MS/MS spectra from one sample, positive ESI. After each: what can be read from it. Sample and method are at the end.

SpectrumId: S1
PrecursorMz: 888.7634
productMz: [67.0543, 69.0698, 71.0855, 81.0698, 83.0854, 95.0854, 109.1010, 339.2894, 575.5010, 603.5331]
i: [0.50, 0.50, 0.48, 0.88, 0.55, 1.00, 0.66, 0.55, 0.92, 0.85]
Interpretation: Best ion formula, uncertain: C55H102NO7+. Eluted at 23.3 min. CE 27.5.

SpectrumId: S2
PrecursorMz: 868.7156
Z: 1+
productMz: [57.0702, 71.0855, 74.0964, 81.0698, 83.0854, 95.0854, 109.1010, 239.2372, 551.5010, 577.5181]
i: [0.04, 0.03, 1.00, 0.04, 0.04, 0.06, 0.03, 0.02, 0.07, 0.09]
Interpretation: Low-mass fragments fit 95.0854 C7H11+, 74.0964 C4H12N+. Eluted at 23.3 min. CE 27.5.

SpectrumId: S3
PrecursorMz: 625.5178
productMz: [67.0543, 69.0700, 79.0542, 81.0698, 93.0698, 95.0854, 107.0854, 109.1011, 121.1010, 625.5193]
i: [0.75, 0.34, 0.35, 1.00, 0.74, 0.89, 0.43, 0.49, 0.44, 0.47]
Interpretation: Ion C41H69O4+, likely [M+H-H2O]+ of C41H70O5; structure open. Class: Glycerolipids. Estimated probability 0.87. Eluted at 23.3 min. CE 27.5.

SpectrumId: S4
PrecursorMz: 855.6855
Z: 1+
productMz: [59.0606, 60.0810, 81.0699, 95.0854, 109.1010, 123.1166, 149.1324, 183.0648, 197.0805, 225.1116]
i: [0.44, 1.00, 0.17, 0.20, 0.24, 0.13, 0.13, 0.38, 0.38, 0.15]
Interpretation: Low-mass fragments fit 149.1324 C11H17+, 123.1166 C9H15+, 109.1010 C8H13+, 95.0854 C7H11+, 81.0699 C6H9+, 60.0810 C3H10N+, 59.0606 C2H7N2+. Eluted at 23.3 min. CE 27.5.

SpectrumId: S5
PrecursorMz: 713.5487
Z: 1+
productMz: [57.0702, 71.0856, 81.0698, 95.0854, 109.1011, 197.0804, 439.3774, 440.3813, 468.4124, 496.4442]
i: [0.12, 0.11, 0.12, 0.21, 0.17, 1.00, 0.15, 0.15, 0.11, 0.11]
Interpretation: Low-mass fragments fit 109.1011 C8H13+, 95.0854 C7H11+, 81.0698 C6H9+, 71.0856 C5H11+, 57.0702 C4H9+. Eluted at 23.3 min. CE 27.5.

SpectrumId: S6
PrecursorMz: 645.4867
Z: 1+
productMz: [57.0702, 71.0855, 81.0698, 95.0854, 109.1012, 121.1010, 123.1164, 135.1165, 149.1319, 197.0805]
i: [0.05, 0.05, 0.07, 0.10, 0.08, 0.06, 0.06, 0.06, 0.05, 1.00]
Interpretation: Low-mass fragments fit 149.1319 C11H17+, 135.1165 C10H15+, 123.1164 C9H15+, 121.1010 C9H13+, 109.1012 C8H13+, 95.0854 C7H11+, 81.0698 C6H9+, 57.0702 C4H9+. Formula candidates: C43H65O4+, score 0.77. If right, neutral C43H64O4, [M+H]+. Eluted at 23.3 min. CE 27.5.

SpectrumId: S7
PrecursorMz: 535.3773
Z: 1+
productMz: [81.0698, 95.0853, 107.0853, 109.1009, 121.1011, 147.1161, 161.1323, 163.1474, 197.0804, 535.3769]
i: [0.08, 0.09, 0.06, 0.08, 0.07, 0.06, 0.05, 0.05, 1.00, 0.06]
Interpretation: Best ion formula, uncertain: C35H51O4+. Estimated probability 0.59. Eluted at 23.3 min. CE 27.5.

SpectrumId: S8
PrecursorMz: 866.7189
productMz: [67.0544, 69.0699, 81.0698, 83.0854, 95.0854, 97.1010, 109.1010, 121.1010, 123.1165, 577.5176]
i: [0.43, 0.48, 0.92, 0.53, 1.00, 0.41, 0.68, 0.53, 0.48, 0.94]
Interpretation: Ion C55H96NO6+, likely [M+NH4]+ of C55H92O6; structure open. Class: Glycerolipids. Estimated probability 0.89. The spectrum may be mixed. Eluted at 23.3 min. CE 27.5.

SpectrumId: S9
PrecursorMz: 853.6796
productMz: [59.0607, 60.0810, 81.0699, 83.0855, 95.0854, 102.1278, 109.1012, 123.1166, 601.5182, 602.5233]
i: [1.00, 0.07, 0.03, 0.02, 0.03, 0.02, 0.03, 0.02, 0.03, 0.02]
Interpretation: Low-mass fragments fit 60.0810 C3H10N+, 59.0607 C2H7N2+. Eluted at 23.3 min. CE 27.5.

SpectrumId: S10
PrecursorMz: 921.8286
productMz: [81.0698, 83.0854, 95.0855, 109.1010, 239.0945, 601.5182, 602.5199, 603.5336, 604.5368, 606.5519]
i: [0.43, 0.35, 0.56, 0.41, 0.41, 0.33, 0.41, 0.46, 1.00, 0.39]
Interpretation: Best ion formula, uncertain: C57H110NO7+. The selected precursor is its M+1 isotope peak. Estimated probability 0.86. Eluted at 23.3 min. CE 27.5.

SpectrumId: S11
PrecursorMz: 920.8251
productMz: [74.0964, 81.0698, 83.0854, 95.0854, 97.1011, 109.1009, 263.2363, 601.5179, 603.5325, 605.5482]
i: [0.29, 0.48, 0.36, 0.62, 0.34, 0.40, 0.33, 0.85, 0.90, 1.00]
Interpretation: Best ion formula, uncertain: C57H110NO7+. This scan alone may not settle the call. Estimated probability 0.86. Eluted at 23.3 min. CE 27.5.

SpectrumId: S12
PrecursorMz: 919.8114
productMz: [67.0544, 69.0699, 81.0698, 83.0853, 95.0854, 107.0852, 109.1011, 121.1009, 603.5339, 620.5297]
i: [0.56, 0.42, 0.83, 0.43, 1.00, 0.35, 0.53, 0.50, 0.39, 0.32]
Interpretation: Best ion formula, uncertain: C57H108NO7+. The selected precursor is its M+1 isotope peak. Estimated probability 0.77. The spectrum may be mixed. Eluted at 23.4 min. CE 27.5.

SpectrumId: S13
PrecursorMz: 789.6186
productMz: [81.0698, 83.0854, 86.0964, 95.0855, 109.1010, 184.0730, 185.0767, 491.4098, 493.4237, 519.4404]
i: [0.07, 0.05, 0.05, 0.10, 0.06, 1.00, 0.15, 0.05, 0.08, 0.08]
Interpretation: Likely the lipid PC 36:1 (C44H86NO8P, [M+H]+). The selected precursor is its M+1 isotope peak. Estimated probability 0.83. Eluted at 23.4 min. CE 27.5.

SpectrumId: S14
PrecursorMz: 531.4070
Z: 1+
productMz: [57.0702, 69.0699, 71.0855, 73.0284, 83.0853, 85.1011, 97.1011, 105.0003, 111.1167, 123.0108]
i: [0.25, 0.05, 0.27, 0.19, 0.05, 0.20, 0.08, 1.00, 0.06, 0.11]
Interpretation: [M+H]+ of C30H58O5S; probably CCCCCCCCCCCCOC(=O)CCSCCC(=O)OCCCCCCC(O)CCCCC or a near isomer. Class: Carboxylic acids and derivatives. Estimated probability 0.87. Eluted at 23.4 min. CE 27.5.
Candidates for C30H58O5S [M+H]+, with the chance of each: 30% Didodecyl 3,3'-sulphinylbispropionate, CCCCCCCCCCCCOC(=O)CC[S+]([O-])CCC(=O)OCCCCCCCCCCCC; 5% CCCCCCCCCCCCOC(=O)CCSCCC(=O)OCCCCCCC(O)CCCCC; 4% CCCCCCCCCCCCOC(=O)CCSCC(O)C(=O)OCCCCCCCCCCCC; 3% CC(C)CCCCCCCCCOC(=O)CC[S+]([O-])CCC(=O)OCCCCCCCCCC(C)C (in silico); 3% CCCCCCCCCCCCOC(=O)CCSCCC(=O)OCCCCCCCCCCCCO (in silico); 55% other

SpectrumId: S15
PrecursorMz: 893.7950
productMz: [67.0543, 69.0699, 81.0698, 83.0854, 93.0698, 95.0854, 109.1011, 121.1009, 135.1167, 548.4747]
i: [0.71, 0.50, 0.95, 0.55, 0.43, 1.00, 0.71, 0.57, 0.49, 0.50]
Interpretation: Best ion formula, uncertain: C55H106NO7+. The spectrum may be mixed. Eluted at 23.4 min. CE 27.5.

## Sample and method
Mass spectrometer: Thermo Q Exactive Orbitrap
Method: positive mode
Run type: pooled QC
This injection: material: Heart; chromatography: Reversed phase; Imtakt Cadenza CD-C18 (150 x 2.1mm, 3um); sample source: Heart
Title: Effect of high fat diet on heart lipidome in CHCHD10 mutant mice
